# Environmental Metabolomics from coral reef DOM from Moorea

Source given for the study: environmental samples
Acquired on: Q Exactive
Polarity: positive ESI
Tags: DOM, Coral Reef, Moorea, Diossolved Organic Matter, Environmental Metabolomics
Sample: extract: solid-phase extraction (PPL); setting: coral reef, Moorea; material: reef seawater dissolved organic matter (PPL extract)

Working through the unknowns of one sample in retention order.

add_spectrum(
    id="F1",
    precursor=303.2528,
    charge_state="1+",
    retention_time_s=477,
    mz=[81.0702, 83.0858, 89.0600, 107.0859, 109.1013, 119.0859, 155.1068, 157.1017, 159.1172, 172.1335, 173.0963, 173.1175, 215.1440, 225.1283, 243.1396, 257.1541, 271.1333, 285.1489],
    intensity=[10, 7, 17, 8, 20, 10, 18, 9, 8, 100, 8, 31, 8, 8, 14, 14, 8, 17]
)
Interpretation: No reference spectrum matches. No confident formula. Fragments with one fitting formula: 173.1175 C9H17O3+, 89.0600 C4H9O2+, 83.0858 C6H11+, 81.0702 C6H9+. Commonly read as 89.0600 (polyethylene glycol unit), though other structures fit.

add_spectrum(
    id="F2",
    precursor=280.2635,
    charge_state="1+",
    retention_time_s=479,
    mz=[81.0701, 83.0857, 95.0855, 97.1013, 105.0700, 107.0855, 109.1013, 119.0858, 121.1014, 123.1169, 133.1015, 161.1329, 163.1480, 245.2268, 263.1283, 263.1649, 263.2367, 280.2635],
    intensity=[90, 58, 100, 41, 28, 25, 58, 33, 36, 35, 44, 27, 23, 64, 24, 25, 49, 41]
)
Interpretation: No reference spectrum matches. No confident formula. Fragments with one fitting formula: 163.1480 C12H19+, 123.1169 C9H15+, 121.1014 C9H13+, 109.1013 C8H13+, 107.0855 C8H11+, 97.1013 C7H13+, 95.0855 C7H11+, 83.0857 C6H11+, 81.0701 C6H9+.

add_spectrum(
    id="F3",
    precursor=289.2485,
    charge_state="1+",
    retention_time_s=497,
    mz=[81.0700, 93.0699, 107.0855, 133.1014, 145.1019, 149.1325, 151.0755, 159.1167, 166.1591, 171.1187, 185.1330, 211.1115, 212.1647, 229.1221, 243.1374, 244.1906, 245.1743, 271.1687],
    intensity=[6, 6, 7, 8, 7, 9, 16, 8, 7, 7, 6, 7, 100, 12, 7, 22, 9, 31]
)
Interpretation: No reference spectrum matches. No confident formula. Fragments with one fitting formula: 81.0700 C6H9+.

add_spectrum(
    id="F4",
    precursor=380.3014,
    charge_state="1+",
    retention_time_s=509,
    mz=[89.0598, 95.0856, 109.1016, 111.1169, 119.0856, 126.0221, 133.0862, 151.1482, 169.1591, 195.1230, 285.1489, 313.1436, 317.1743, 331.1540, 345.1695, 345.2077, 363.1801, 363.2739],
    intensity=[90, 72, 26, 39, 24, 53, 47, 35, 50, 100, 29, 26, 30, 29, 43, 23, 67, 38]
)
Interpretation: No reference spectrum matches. No confident formula. Fragments with one fitting formula: 169.1591 C11H21O+, 151.1482 C11H19+, 133.0862 C6H13O3+, 119.0856 C9H11+, 111.1169 C8H15+, 109.1016 C8H13+, 95.0856 C7H11+, 89.0598 C4H9O2+. Commonly read as 133.0862 (polyethylene glycol unit), 89.0598 (polyethylene glycol unit), though other structures fit.

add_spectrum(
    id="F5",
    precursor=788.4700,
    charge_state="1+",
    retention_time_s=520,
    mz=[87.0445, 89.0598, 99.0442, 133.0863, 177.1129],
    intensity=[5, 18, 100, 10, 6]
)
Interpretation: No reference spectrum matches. No confident formula. Fragments with one fitting formula: 133.0863 C6H13O3+, 99.0442 C5H7O2+, 89.0598 C4H9O2+. Commonly read as 89.0598 (polyethylene glycol unit), though other structures fit.

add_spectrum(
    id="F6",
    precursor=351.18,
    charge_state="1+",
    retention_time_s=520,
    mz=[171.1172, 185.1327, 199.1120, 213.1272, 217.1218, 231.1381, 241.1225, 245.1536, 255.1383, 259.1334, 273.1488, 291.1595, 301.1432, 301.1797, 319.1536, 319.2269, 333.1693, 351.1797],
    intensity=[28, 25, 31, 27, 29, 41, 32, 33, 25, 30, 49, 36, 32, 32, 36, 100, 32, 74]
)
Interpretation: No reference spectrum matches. No confident formula. Fragments with one fitting formula: 171.1172 C13H15+.

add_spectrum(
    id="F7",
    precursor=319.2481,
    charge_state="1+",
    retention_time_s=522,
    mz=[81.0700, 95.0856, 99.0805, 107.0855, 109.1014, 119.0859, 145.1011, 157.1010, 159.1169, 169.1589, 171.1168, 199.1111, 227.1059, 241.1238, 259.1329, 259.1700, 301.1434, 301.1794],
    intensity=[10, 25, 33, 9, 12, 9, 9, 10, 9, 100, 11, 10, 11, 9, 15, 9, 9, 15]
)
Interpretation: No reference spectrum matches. No confident formula. Fragments with one fitting formula: 169.1589 C11H21O+, 119.0859 C9H11+, 109.1014 C8H13+, 107.0855 C8H11+, 99.0805 C6H11O+, 95.0856 C7H11+, 81.0700 C6H9+.

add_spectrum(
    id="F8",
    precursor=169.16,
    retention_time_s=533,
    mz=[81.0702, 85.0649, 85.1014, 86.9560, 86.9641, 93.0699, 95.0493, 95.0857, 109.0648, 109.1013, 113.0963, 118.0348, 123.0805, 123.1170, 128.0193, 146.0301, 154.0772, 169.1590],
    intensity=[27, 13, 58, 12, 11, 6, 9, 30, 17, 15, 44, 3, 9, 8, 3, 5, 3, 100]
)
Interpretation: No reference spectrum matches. No confident formula. Fragments with one fitting formula: 123.1170 C9H15+, 113.0963 C7H13O+, 109.1013 C8H13+, 95.0857 C7H11+, 85.1014 C6H13+, 85.0649 C5H9O+, 81.0702 C6H9+.

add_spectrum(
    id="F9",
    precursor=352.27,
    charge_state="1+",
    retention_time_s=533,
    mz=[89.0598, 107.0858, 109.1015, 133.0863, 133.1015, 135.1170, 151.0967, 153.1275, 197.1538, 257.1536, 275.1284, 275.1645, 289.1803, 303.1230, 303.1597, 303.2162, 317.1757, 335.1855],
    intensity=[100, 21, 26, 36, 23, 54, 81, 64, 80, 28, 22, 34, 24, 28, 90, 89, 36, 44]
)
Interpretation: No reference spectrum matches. No confident formula. Fragments with one fitting formula: 151.0967 C6H15O4+, 135.1170 C10H15+, 133.1015 C10H13+, 133.0863 C6H13O3+, 109.1015 C8H13+, 107.0858 C8H11+, 89.0598 C4H9O2+. Commonly read as 133.0863 (polyethylene glycol unit), 89.0598 (polyethylene glycol unit), though other structures fit.

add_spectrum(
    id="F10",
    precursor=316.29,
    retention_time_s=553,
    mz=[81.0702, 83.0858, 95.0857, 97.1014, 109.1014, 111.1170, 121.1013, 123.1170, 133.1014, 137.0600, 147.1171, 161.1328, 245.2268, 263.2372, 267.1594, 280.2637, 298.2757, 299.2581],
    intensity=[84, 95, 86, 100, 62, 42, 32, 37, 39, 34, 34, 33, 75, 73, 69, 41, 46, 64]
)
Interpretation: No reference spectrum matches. No confident formula. Fragments with one fitting formula: 111.1170 C8H15+, 109.1014 C8H13+, 97.1014 C7H13+, 95.0857 C7H11+, 83.0858 C6H11+, 81.0702 C6H9+.

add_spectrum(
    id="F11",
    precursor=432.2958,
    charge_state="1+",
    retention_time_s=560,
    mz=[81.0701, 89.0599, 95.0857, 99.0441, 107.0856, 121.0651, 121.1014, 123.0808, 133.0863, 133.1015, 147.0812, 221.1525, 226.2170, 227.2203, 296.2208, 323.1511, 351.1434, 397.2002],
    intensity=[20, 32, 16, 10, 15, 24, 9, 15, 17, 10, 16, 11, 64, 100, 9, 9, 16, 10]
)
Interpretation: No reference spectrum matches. No confident formula. Fragments with one fitting formula: 133.1015 C10H13+, 133.0863 C6H13O3+, 123.0808 C8H11O+, 121.1014 C9H13+, 121.0651 C8H9O+, 107.0856 C8H11+, 99.0441 C5H7O2+, 95.0857 C7H11+, 89.0599 C4H9O2+, 81.0701 C6H9+. Commonly read as 133.0863 (polyethylene glycol unit), 89.0599 (polyethylene glycol unit), though other structures fit.

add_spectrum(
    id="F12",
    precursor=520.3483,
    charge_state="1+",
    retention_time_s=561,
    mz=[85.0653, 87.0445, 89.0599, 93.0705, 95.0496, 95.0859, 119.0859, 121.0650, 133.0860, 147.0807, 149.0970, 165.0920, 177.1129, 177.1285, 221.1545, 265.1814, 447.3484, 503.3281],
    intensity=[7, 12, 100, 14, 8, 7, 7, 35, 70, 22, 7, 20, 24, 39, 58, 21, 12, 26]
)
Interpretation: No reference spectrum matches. No confident formula. Fragments with one fitting formula: 133.0860 C6H13O3+, 121.0650 C8H9O+, 119.0859 C9H11+, 95.0859 C7H11+, 95.0496 C6H7O+, 93.0705 C7H9+, 89.0599 C4H9O2+, 87.0445 C4H7O2+, 85.0653 C5H9O+. Commonly read as 133.0860 (polyethylene glycol unit), 89.0599 (polyethylene glycol unit), though other structures fit.

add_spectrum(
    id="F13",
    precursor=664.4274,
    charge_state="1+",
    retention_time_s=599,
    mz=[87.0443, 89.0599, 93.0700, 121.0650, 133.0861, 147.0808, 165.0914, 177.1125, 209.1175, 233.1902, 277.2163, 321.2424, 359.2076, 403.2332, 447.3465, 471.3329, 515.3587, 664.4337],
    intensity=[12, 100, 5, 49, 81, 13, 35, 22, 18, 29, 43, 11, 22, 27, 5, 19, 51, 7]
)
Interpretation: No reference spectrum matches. No confident formula. Fragments with one fitting formula: 165.0914 C10H13O2+, 133.0861 C6H13O3+, 121.0650 C8H9O+, 93.0700 C7H9+, 89.0599 C4H9O2+, 87.0443 C4H7O2+. Commonly read as 133.0861 (polyethylene glycol unit), 89.0599 (polyethylene glycol unit), though other structures fit.

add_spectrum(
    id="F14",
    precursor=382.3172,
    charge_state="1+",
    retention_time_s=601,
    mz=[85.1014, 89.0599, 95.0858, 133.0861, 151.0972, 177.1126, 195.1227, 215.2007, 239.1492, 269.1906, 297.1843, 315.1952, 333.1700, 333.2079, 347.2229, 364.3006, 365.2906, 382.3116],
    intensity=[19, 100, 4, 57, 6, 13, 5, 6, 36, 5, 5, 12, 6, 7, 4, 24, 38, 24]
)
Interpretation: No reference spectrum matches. No confident formula. Fragments with one fitting formula: 151.0972 C6H15O4+, 133.0861 C6H13O3+, 89.0599 C4H9O2+, 85.1014 C6H13+. Commonly read as 133.0861 (polyethylene glycol unit), 89.0599 (polyethylene glycol unit), though other structures fit.

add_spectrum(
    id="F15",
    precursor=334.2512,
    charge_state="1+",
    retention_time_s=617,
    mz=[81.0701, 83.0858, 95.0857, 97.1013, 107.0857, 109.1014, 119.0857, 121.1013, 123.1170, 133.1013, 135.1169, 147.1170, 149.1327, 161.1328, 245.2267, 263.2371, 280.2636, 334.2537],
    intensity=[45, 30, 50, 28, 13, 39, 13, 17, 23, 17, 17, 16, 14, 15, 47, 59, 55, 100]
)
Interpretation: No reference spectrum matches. No confident formula. Fragments with one fitting formula: 161.1328 C12H17+, 149.1327 C11H17+, 147.1170 C11H15+, 135.1169 C10H15+, 133.1013 C10H13+, 123.1170 C9H15+, 121.1013 C9H13+, 119.0857 C9H11+, 109.1014 C8H13+, 107.0857 C8H11+, 97.1013 C7H13+, 95.0857 C7H11+, 83.0858 C6H11+, 81.0701 C6H9+.

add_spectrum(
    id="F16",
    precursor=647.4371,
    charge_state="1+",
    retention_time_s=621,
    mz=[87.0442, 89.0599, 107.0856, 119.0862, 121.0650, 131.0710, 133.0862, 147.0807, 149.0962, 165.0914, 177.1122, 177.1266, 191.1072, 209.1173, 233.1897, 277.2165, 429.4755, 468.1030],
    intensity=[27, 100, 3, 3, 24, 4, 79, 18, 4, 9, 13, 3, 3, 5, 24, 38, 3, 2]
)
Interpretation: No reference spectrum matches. No confident formula. Fragments with one fitting formula: 165.0914 C10H13O2+, 133.0862 C6H13O3+, 121.0650 C8H9O+, 89.0599 C4H9O2+, 87.0442 C4H7O2+. Commonly read as 133.0862 (polyethylene glycol unit), 89.0599 (polyethylene glycol unit), though other structures fit.

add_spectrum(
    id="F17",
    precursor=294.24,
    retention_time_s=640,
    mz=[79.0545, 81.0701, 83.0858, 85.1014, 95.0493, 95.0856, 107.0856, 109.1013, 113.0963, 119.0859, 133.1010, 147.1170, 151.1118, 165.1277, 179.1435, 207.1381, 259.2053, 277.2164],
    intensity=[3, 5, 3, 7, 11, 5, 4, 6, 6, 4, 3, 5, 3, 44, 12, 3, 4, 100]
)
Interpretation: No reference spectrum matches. No confident formula. Fragments with one fitting formula: 113.0963 C7H13O+, 85.1014 C6H13+, 81.0701 C6H9+.

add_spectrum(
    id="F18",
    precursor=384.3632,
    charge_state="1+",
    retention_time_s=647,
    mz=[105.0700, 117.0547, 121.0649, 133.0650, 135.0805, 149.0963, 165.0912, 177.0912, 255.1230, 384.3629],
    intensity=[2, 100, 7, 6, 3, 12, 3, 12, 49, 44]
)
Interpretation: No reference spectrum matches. No confident formula. Fragments with one fitting formula: 149.0963 C10H13O+, 121.0649 C8H9O+, 117.0547 C5H9O3+.

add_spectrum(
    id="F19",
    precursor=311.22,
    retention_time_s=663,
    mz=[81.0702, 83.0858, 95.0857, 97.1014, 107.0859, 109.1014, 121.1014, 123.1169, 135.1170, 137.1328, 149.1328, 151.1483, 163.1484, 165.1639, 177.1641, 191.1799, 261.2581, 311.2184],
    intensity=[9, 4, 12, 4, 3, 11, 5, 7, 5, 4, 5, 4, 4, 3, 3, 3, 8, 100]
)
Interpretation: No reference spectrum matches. No confident formula. Fragments with one fitting formula: 165.1639 C12H21+, 163.1484 C12H19+, 151.1483 C11H19+, 149.1328 C11H17+, 137.1328 C10H17+, 135.1170 C10H15+, 123.1169 C9H15+, 121.1014 C9H13+, 109.1014 C8H13+, 107.0859 C8H11+, 97.1014 C7H13+, 95.0857 C7H11+, 83.0858 C6H11+, 81.0702 C6H9+.

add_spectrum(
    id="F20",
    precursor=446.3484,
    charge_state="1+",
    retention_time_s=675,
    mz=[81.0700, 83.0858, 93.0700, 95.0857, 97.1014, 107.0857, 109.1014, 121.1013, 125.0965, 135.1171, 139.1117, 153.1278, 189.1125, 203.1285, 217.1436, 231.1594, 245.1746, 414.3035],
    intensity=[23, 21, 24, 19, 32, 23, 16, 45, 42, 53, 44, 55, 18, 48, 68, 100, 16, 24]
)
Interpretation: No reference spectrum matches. No confident formula. Fragments with one fitting formula: 153.1278 C10H17O+, 139.1117 C9H15O+, 135.1171 C10H15+, 125.0965 C8H13O+, 121.1013 C9H13+, 109.1014 C8H13+, 107.0857 C8H11+, 97.1014 C7H13+, 95.0857 C7H11+, 93.0700 C7H9+, 83.0858 C6H11+, 81.0700 C6H9+.

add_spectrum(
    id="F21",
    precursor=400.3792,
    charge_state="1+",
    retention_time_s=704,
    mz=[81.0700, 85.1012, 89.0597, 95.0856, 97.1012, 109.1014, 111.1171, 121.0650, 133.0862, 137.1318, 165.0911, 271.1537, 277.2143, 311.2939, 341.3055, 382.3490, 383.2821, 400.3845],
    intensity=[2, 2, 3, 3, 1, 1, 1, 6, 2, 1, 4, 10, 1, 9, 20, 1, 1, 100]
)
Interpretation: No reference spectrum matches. No confident formula. Fragments with one fitting formula: 133.0862 C6H13O3+, 121.0650 C8H9O+, 95.0856 C7H11+, 89.0597 C4H9O2+, 85.1012 C6H13+, 81.0700 C6H9+.

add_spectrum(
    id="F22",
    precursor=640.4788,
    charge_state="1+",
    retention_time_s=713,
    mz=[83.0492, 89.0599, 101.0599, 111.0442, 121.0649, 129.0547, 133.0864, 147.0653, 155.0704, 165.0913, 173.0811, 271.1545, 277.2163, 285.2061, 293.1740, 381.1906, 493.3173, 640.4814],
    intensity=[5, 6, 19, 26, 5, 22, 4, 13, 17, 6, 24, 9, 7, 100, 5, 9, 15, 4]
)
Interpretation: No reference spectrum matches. No confident formula. Fragments with one fitting formula: 173.0811 C8H13O4+, 165.0913 C10H13O2+, 155.0704 C8H11O3+, 147.0653 C6H11O4+, 129.0547 C6H9O3+, 111.0442 C6H7O2+, 101.0599 C5H9O2+, 89.0599 C4H9O2+.

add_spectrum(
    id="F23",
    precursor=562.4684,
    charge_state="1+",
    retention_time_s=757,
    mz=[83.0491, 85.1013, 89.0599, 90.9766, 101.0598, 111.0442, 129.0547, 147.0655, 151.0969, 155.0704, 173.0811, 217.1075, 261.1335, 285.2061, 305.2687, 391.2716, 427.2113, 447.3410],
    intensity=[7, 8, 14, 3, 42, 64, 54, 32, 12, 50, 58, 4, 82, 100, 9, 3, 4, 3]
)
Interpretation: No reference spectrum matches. No confident formula. Fragments with one fitting formula: 173.0811 C8H13O4+, 155.0704 C8H11O3+, 151.0969 C6H15O4+, 147.0655 C6H11O4+, 129.0547 C6H9O3+, 111.0442 C6H7O2+, 101.0598 C5H9O2+, 89.0599 C4H9O2+, 85.1013 C6H13+, 83.0491 C5H7O+.

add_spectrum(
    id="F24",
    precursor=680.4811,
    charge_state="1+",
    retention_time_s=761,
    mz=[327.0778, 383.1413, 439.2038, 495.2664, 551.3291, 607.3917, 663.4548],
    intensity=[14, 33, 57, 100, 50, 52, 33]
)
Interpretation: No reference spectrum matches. No confident formula.
